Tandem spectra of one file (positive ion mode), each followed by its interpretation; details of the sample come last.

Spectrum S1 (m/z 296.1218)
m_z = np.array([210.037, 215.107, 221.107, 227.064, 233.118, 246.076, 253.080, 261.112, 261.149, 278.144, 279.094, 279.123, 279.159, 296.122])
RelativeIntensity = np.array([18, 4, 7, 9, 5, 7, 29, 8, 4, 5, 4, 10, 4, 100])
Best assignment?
Likely c1ccc2c(c1)N=C(N1CCNCC1)c1ccccc1S2 (C17H17N3S, [M+H]+). It comes off at 5.7 min.

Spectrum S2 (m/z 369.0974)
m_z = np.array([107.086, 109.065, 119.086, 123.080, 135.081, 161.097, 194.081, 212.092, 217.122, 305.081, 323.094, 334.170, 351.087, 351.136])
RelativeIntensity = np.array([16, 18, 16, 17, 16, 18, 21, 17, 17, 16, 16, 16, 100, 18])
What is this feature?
Composition C20H17O7+; not identified further. A better scan would help confirm this. It comes off at 5.7 min.

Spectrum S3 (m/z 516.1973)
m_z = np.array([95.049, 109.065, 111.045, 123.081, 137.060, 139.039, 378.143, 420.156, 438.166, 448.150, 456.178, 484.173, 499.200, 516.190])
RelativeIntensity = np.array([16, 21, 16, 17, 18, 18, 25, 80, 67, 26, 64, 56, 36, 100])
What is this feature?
By mass alone: 139.039 C7H7O3+, 137.060 C8H9O2+, 111.045 C6H7O2+, 109.065 C7H9O+, 95.049 C6H7O+. No formula scored well. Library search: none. It comes off at 5.7 min.

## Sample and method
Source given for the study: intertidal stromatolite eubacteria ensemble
MS platform: Q Exactive
Sample: setting: stromatolite barrage pool; method: C18 reverse phase, positive ESI, Q Exactive; site: S5; material: pool water (dissolved organic matter)
Study: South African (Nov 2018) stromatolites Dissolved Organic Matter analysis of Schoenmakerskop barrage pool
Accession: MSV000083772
